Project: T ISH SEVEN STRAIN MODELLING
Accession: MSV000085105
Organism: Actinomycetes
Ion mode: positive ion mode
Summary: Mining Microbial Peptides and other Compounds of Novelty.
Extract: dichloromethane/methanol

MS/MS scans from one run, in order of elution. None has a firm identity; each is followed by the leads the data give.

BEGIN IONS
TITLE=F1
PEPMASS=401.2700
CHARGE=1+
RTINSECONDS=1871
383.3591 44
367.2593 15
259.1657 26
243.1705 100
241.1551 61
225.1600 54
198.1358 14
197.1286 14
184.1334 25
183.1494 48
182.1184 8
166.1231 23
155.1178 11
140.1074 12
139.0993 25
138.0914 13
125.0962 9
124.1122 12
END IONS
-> Low-mass fragments fit 166.1231 C10H16NO+, 124.1122 C8H14N+. No confident formula. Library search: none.

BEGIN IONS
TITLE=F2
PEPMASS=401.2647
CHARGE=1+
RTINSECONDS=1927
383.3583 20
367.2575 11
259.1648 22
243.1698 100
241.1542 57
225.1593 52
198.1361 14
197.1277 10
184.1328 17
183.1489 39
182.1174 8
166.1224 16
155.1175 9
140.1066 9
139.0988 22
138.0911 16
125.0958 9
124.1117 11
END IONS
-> C20H37N2O6+; most likely C20H36N2O6 as [M+H]+. No structure assigned.
Peaks:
- 124.1117 C8H14N+
- 125.0958 C8H13O+
- 138.0911 C8H12NO+
- 155.1175 C8H15N2O+
- 166.1224 C10H16NO+
- 183.1489 C10H19N2O+
- 184.1328 C10H18NO2+
- 197.1277 C10H17N2O2+
- 225.1593 C12H21N2O2+
- 241.1542 C12H21N2O3+
- 243.1698 C12H23N2O3+
- 259.1648 C12H23N2O4+

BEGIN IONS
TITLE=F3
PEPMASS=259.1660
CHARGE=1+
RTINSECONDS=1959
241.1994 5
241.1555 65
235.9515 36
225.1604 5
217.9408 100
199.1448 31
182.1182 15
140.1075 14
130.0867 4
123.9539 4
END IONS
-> C12H23N2O4+; most likely C12H22N2O4 as [M+H]+. No structure assigned. Much of the strong signal is not assigned to this ion.

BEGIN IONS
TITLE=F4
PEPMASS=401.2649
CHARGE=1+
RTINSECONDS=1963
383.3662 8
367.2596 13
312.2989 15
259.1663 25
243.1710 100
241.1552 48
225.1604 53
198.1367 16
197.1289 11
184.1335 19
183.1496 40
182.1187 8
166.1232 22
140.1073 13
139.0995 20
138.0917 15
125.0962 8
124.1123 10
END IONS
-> C20H37N2O6+; most likely C20H36N2O6 as [M+H]+. No structure assigned.
Peaks:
- 124.1123 C8H14N+
- 125.0962 C8H13O+
- 138.0917 C8H12NO+
- 166.1232 C10H16NO+
- 183.1496 C10H19N2O+
- 184.1335 C10H18NO2+
- 197.1289 C10H17N2O2+
- 225.1604 C12H21N2O2+
- 241.1552 C12H21N2O3+
- 243.1710 C12H23N2O3+
- 259.1663 C12H23N2O4+

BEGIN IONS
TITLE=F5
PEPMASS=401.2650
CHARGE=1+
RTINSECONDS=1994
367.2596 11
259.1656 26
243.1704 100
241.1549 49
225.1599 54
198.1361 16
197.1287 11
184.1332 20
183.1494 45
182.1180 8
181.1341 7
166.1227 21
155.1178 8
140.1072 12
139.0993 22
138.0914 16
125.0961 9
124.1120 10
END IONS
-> C20H37N2O6+; most likely C20H36N2O6 as [M+H]+. No structure assigned.
Peaks:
- 124.1120 C8H14N+
- 125.0961 C8H13O+
- 138.0914 C8H12NO+
- 155.1178 C8H15N2O+
- 166.1227 C10H16NO+
- 183.1494 C10H19N2O+
- 184.1332 C10H18NO2+
- 197.1287 C10H17N2O2+
- 225.1599 C12H21N2O2+
- 241.1549 C12H21N2O3+
- 243.1704 C12H23N2O3+
- 259.1656 C12H23N2O4+

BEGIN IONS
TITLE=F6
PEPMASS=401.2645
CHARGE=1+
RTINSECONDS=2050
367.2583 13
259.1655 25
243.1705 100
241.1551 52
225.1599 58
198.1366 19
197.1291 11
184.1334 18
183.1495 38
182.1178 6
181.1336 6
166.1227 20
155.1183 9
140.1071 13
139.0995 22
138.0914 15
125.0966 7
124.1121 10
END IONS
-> C20H37N2O6+; most likely C20H36N2O6 as [M+H]+. No structure assigned.
Peaks:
- 124.1121 C8H14N+
- 125.0966 C8H13O+
- 138.0914 C8H12NO+
- 155.1183 C8H15N2O+
- 166.1227 C10H16NO+
- 183.1495 C10H19N2O+
- 184.1334 C10H18NO2+
- 197.1291 C10H17N2O2+
- 225.1599 C12H21N2O2+
- 241.1551 C12H21N2O3+
- 243.1705 C12H23N2O3+
- 259.1655 C12H23N2O4+

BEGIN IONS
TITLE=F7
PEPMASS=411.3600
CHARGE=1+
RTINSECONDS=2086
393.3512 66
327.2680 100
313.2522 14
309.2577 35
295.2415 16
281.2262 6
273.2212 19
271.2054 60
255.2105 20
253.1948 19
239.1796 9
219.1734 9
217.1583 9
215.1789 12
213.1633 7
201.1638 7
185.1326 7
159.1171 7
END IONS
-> C29H47O+; most likely C29H46O as [M+H]+. No structure assigned.
Peaks:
- 159.1171 C12H15+
- 185.1326 C14H17+
- 201.1638 C15H21+
- 213.1633 C16H21+
- 215.1789 C16H23+
- 217.1583 C15H21O+
- 219.1734 C15H23O+
- 239.1796 C18H23+
- 253.1948 C19H25+
- 255.2105 C19H27+
- 271.2054 C19H27O+
- 273.2212 C19H29O+
- 281.2262 C21H29+
- 295.2415 C22H31+
- 309.2577 C23H33+
- 313.2522 C22H33O+ (C7H14 lost)
- 327.2680 C23H35O+ (C6H12 lost)
- 393.3512 C29H45+ (H2O lost)
Structure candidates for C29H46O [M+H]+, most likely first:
- 7-dehydroporiferasterol, CCC(C=CC(C)C1CCC2C3=CC=C4CC(O)CCC4(C)C3CCC21C)C(C)C, p=0.25
- CCC(C=CC(C)C1CCC2C3=CCC4CC(=O)CCC4(C)C3CC(C)C21)C(C)C, p=0.03
- none of these, p=0.72

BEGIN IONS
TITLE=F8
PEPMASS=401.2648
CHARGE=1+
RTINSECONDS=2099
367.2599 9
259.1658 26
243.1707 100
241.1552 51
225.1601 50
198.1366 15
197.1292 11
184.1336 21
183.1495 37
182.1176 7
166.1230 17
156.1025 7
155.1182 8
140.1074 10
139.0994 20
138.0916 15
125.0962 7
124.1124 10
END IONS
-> C20H37N2O6+; most likely C20H36N2O6 as [M+H]+. No structure assigned.
Peaks:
- 124.1124 C8H14N+
- 125.0962 C8H13O+
- 138.0916 C8H12NO+
- 155.1182 C8H15N2O+
- 156.1025 C8H14NO2+
- 166.1230 C10H16NO+
- 183.1495 C10H19N2O+
- 184.1336 C10H18NO2+
- 197.1292 C10H17N2O2+
- 225.1601 C12H21N2O2+
- 241.1552 C12H21N2O3+
- 243.1707 C12H23N2O3+
- 259.1658 C12H23N2O4+
